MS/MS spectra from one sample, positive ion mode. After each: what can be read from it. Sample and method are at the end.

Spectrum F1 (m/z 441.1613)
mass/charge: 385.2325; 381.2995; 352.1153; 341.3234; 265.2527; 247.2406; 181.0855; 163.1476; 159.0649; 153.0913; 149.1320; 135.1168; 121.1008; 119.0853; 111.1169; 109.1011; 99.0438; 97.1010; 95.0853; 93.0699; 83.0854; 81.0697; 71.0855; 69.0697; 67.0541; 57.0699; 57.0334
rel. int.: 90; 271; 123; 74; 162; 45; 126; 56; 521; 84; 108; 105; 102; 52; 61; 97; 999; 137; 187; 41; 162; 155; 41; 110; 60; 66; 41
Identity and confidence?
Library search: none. Candidate ion formulas, none certain: C17H29O13+, score 0.29; C18H25N4O9+, score 0.19. By mass alone: 163.1476 C12H19+, 159.0649 C7H11O4+, 149.1320 C11H17+, 135.1168 C10H15+, 121.1008 C9H13+, 119.0853 C9H11+, 111.1169 C8H15+, 109.1011 C8H13+, 99.0438 C5H7O2+, 97.1010 C7H13+, 95.0853 C7H11+, 83.0854 C6H11+, 81.0697 C6H9+, 69.0697 C5H9+, 67.0541 C5H7+, 57.0699 C4H9+. RT 18.7 min.

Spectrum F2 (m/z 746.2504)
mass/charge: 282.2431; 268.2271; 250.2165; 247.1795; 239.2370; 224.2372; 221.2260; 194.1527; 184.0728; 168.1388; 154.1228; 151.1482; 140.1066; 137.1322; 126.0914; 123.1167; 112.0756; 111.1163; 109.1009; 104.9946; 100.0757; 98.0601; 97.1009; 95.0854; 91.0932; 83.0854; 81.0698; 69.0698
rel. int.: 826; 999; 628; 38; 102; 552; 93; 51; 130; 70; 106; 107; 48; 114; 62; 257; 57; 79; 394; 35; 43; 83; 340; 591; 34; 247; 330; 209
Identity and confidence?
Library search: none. Formula: undetermined. By mass alone: 154.1228 C9H16NO+, 151.1482 C11H19+, 137.1322 C10H17+, 126.0914 C7H12NO+, 123.1167 C9H15+, 112.0756 C6H10NO+, 111.1163 C8H15+, 109.1009 C8H13+, 98.0601 C5H8NO+, 97.1009 C7H13+, 95.0854 C7H11+, 83.0854 C6H11+, 81.0698 C6H9+, 69.0698 C5H9+. RT 18.4 min.

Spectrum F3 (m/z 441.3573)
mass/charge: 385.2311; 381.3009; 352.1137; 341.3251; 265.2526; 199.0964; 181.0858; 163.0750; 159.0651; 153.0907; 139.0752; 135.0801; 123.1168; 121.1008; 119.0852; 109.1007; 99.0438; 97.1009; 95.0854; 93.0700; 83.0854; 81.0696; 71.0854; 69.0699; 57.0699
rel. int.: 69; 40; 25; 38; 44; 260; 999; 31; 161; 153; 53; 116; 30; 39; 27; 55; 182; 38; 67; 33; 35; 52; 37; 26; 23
ion: -; -; -; -; C18H33O+; C10H15O4+; C10H13O3+; -; C7H11O4+; C9H13O2+; C8H11O2+; C9H11O+; -; -; -; C8H13+; C5H7O2+; -; C7H11+; -; -; C6H9+; -; -; -
Identity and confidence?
Tentative composition C26H49O5+. (p = 0.70). RT 18.1 min.

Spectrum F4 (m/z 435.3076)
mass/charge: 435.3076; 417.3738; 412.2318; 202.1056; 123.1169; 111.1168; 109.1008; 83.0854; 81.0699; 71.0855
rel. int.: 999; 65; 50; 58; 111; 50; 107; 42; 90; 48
ion: C24H44NaO5+ (precursor); -; -; -; C9H15+; C8H15+; C8H13+; C6H11+; C6H9+; C5H11+
Annotation?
Tentative composition C24H44NaO5+. Another ion of the same compound would help confirm this. (p = 0.75). RT 18.2 min.

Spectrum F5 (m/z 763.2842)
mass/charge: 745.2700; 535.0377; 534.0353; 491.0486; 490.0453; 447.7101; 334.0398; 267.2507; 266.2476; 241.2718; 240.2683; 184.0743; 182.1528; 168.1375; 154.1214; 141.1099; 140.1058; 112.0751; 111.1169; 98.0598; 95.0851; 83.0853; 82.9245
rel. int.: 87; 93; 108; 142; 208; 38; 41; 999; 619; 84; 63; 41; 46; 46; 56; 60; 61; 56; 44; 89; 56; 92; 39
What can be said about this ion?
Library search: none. Formula: undetermined. By mass alone: 112.0751 C6H10NO+, 98.0598 C5H8NO+, 95.0851 C7H11+, 83.0853 C6H11+. RT 18.4 min.

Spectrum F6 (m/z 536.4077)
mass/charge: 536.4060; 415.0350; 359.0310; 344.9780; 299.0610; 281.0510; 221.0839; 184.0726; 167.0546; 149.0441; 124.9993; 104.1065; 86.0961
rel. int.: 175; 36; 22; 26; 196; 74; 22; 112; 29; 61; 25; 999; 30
ion: C28H59NO6P+ (precursor); -; -; -; -; -; -; C5H15NO4P+; -; -; -; C5H14NO+; -
What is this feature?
Likely formula C28H58NO6P ([M+H]+, ion C28H59NO6P+). (p = 0.88). RT 18.2 min.

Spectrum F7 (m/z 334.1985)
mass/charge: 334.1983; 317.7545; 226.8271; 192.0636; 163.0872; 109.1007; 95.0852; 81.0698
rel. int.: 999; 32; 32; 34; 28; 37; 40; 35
ion: C17H29NNaO4+ (precursor); -; -; C8H11NNaO3+; -; C8H13+; C7H11+; C6H9+
Best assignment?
Tentative composition C17H29NNaO4+. Another ion of the same compound would help confirm this. (p = 0.80). RT 18.6 min.

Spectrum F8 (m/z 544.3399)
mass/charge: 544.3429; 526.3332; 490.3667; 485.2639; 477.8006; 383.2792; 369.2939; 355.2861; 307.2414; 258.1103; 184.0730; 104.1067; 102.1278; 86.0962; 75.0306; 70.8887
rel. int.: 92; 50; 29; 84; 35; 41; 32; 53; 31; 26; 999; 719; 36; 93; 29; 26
ion: C28H51NO7P+ (precursor); -; -; C25H42O7P+ (C3H9N lost); -; -; -; -; -; -; C5H15NO4P+; C5H14NO+; -; C5H12N+; -; -
Best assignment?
Likely the lipid LPC 20:4 (C28H50NO7P, [M+H]+). (p = 0.90). RT 18.5 min.

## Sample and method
Sample origin: Homo sapiens
MS platform: Orbitrap Eclipse
Run details: material: plasma (NIST SRM 1950 reference material)
Title: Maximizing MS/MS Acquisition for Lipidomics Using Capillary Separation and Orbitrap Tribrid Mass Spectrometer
Tags: lipidomics, nanoLC, tribrid instrument
